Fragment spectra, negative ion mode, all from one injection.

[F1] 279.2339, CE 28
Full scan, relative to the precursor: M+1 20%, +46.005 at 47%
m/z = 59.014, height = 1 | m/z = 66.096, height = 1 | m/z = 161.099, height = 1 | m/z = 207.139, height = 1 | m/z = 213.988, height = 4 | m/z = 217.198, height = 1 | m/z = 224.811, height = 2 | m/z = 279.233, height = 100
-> Tentative composition C18H31O2-. A better scan would help confirm this. RT = 182 s

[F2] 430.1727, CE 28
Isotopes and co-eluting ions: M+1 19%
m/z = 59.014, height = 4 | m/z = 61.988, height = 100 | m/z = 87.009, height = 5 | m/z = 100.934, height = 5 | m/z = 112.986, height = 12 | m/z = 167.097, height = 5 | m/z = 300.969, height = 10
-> Tentative composition C19H28NO10-. Confidence 0.50. RT = 184 s.
Fragment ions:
- 59.014: C2H3O2-
- 87.009: C3H3O3-

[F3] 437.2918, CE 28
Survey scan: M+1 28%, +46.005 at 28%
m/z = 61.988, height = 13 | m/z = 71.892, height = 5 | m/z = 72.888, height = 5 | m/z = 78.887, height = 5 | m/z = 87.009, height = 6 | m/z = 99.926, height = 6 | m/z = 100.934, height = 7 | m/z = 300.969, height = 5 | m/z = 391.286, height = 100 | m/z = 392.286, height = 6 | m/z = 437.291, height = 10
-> Tentative composition C25H41O6-. Class: Steroids and steroid derivatives. Confidence 0.88. RT = 184 s.
Fragment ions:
- 87.009: C3H3O3-
- 391.286: C24H39O4-
- 437.291: C25H41O6- (precursor)

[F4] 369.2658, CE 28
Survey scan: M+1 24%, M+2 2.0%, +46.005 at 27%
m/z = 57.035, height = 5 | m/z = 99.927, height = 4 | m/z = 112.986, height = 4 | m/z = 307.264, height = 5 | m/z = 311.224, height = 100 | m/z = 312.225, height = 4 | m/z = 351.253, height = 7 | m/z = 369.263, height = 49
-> Ion formula C21H37O5-; adduct and structure open. A better scan would help confirm this. Confidence 0.91. RT = 185 s.
Fragment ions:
- 57.035: C3H5O-
- 307.264: C20H35O2-
- 311.224: C18H31O4-
- 351.253: C21H35O4-
- 369.263: C21H37O5- (precursor)

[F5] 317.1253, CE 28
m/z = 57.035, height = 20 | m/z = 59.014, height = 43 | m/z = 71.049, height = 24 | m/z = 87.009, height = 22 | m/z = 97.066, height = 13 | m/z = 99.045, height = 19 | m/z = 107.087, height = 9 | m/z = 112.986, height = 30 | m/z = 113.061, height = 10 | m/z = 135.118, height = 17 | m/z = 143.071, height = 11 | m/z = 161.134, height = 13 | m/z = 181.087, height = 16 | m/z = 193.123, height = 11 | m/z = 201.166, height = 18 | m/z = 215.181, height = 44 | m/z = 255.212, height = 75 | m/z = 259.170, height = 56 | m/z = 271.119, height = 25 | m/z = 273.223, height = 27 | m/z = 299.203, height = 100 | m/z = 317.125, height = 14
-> Tentative composition C14H21O8-. This spectrum alone may not be enough to confirm it. The spectrum may be mixed. RT = 187 s

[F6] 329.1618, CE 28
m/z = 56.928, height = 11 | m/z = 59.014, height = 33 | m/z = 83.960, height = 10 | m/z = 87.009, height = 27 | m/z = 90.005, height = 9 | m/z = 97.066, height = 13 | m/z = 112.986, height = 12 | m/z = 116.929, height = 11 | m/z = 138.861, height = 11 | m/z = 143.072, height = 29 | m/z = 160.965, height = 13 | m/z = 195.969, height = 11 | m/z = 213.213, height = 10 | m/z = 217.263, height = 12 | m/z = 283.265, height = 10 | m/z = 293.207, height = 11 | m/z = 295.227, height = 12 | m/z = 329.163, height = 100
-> Tentative composition C16H25O7-. This spectrum alone may not be enough to confirm it. The spectrum may be mixed. RT = 188 s

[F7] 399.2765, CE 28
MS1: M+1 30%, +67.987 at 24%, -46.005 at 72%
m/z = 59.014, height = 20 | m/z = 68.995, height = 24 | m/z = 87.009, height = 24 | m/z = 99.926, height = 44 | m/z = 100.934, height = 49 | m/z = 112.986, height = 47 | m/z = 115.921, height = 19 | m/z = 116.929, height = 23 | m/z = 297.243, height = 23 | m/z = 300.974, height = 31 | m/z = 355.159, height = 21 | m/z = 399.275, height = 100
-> Tentative composition C22H39O6-. Another ion of the same compound would help confirm this. Some main peaks are unassigned, so the spectrum may be mixed. RT = 191 s

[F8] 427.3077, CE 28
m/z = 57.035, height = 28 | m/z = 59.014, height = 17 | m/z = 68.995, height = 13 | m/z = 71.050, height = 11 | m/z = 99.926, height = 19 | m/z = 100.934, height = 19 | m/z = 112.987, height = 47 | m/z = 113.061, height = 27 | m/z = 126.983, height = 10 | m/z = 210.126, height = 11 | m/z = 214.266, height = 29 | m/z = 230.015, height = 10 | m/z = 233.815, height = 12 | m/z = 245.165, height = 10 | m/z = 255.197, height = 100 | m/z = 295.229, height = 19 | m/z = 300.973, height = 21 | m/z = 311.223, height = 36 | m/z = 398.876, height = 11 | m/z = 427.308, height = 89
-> Likely formula C24H44O6 ([M-H]-, ion C24H43O6-). Confidence 0.72. The spectrum may be mixed. RT = 191 s.
Fragment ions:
- 57.035: C3H5O-
- 59.014: C2H3O2-
- 71.050: C4H7O-
- 113.061: C6H9O2-
- 210.126: C12H18O3-•
- 255.197: C15H27O3-
- 295.229: C18H31O3-
- 311.223: C18H31O4-
- 427.308: C24H43O6- (precursor)
Possible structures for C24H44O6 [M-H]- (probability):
- CCCCCC1OC(=O)C(C)C(O)C(C)C(O)C(C)CC(C)C(=O)C(C)C(O)C1C, p=9%
- CCC1OC(=O)C(C)C(O)C(C)C(O)C(C)CC(C)CC(C)C(=O)C(C)C(O)C1C, p=6%
- other, p=85%

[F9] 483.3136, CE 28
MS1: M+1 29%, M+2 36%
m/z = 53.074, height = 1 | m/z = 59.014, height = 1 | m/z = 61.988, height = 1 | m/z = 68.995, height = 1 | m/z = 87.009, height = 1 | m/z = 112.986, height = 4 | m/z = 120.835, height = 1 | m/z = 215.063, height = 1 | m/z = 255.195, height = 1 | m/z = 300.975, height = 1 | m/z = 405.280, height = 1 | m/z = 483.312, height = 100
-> Ion formula C30H43O5-; adduct and structure open. A better scan would help confirm this. RT = 191 s

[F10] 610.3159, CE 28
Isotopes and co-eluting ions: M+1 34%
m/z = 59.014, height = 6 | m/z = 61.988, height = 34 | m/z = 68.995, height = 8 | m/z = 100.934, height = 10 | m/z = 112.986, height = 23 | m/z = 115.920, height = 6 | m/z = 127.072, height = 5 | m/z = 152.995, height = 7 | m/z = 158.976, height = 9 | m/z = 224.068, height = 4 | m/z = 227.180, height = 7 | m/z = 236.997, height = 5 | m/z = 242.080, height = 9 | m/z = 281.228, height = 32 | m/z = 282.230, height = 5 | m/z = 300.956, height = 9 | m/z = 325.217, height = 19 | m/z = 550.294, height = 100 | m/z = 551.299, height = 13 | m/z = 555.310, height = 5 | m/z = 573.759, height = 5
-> Tentative composition C31H49NO9P-. Confidence 0.82. RT = 192 s.
Fragment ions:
- 59.014: C2H3O2-
- 152.995: C3H6O5P-
- 242.080: C7H17NO6P-
- 281.228: C21H29-
- 325.217: C22H29O2-
- 550.294: C29H45NO7P-
- 555.310: C29H48O8P-

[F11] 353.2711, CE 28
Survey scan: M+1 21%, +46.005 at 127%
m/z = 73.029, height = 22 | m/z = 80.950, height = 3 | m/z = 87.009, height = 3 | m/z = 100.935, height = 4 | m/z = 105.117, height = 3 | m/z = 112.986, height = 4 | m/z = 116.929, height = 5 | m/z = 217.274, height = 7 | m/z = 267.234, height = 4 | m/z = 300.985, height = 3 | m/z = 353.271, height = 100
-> Ion formula C21H37O4-; adduct and structure open. A better scan would help confirm this. Confidence 0.96. RT = 192 s.
Fragment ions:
- 73.029: C3H5O2-
- 87.009: C3H3O3-
- 267.234: C17H31O2-
- 353.271: C21H37O4- (precursor)

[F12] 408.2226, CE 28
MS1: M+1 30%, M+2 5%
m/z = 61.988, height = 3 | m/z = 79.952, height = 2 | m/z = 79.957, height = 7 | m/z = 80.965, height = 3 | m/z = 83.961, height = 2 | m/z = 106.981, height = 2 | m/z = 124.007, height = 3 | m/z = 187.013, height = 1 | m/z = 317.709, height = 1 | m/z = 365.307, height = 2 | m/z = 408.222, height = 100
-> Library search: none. Candidate ion formulas, none certain: C22H34NO4S-, score 0.73. If C22H34NO4S-: fragments: 124.007 C2H6NO3S-, 106.981 C2H3O3S-, 80.965 HO3S-. RT = 194 s

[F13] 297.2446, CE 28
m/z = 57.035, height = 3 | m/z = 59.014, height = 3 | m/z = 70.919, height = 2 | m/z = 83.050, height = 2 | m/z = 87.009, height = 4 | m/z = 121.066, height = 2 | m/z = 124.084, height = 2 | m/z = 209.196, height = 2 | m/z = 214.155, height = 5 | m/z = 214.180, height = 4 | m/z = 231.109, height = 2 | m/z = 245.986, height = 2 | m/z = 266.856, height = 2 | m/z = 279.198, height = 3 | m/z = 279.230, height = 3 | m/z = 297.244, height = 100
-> Tentative composition C18H33O3-. The spectrum may be mixed. RT = 195 s

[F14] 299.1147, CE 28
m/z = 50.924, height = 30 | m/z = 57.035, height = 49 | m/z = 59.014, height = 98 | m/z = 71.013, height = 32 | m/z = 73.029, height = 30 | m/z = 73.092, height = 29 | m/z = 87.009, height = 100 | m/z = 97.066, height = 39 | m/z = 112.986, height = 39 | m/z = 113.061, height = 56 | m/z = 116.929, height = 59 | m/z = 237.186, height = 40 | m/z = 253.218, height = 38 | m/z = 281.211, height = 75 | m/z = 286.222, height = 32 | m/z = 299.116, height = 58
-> Tentative composition C14H19O7-. Another ion of the same compound would help confirm this. The spectrum may be mixed. RT = 196 s

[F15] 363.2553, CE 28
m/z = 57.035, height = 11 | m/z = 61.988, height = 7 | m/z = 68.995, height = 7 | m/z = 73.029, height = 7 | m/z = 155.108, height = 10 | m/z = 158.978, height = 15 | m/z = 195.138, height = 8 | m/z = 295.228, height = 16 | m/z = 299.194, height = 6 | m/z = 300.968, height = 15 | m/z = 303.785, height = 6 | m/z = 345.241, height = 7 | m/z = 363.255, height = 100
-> Tentative composition C22H35O4-. The spectrum may be mixed. RT = 198 s

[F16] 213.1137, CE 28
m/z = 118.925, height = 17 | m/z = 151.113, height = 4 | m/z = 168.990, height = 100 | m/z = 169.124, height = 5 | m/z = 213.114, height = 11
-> Tentative composition C11H17O4-. This spectrum alone may not be enough to confirm it. Some main peaks are unassigned, so the spectrum may be mixed. The spectrum may be mixed. RT = 200 s

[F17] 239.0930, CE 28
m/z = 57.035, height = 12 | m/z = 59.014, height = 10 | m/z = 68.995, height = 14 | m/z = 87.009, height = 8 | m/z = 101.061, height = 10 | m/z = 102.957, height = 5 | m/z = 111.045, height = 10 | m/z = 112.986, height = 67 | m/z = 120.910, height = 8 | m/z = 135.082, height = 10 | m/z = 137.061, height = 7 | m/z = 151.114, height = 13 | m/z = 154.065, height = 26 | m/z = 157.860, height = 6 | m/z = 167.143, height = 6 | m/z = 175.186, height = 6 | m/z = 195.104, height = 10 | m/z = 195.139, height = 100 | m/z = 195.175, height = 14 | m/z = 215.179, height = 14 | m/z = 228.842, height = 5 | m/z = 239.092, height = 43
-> Likely formula C12H16O5 ([M-H]-, ion C12H15O5-). Some main peaks are unassigned, so the spectrum may be mixed. The spectrum may be mixed. RT = 201 s

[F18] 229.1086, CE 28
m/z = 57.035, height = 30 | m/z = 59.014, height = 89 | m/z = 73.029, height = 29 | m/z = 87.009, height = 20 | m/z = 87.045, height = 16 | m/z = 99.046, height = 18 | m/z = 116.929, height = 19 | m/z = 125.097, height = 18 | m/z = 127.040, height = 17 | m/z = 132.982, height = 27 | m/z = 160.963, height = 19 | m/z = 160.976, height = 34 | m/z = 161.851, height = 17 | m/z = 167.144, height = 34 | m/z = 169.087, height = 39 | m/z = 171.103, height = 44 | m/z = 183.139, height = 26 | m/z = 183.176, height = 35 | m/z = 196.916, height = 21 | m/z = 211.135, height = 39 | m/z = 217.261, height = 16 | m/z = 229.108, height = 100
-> Tentative composition C11H17O5-. Confidence 0.83. The spectrum may be mixed. RT = 202 s.
Fragment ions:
- 57.035: C3H5O-
- 59.014: C2H3O2-
- 73.029: C3H5O2-
- 87.009: C3H3O3-
- 87.045: C4H7O2-
- 99.046: C5H7O2-
- 125.097: C8H13O-
- 127.040: C6H7O3-
- 169.087: C9H13O3-
- 171.103: C9H15O3-
- 229.108: C11H17O5- (precursor)

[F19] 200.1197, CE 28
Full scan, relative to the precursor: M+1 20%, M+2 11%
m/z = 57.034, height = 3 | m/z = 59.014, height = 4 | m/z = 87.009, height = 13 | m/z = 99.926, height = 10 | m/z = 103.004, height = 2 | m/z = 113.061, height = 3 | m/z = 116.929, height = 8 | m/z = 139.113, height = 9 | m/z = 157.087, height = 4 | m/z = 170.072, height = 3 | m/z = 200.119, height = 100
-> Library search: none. No formula scored well. Low-mass fragments fit 139.113 C9H15O-. RT = 205 s

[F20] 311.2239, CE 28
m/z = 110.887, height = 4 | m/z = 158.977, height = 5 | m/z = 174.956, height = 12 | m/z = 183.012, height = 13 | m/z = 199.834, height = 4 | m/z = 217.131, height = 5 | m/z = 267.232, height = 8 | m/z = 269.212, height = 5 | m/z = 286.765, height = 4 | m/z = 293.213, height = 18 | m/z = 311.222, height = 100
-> Ion formula C18H31O4-; adduct and structure open. A better scan would help confirm this. The spectrum may be mixed. RT = 206 s

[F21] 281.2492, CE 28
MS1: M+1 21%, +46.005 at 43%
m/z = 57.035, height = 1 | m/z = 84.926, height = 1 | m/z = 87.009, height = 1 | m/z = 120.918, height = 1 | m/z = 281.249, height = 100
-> Ion formula C18H33O2-; adduct and structure open. Possibly formed in the source. RT = 207 s

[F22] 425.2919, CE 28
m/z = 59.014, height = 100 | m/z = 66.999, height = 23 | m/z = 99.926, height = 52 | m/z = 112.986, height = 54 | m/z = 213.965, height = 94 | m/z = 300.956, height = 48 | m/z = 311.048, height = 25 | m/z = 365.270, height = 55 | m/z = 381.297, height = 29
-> Tentative composition C24H41O6-. The spectrum may be mixed. RT = 209 s

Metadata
Organism or sample type: Mus musculus
Instrument: Thermo Q Exactive HF hybrid Orbitrap
Study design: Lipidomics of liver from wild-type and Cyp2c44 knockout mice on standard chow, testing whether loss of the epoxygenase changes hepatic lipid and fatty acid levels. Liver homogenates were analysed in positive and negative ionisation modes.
Material: liver
Medium: standard chow diet
Title: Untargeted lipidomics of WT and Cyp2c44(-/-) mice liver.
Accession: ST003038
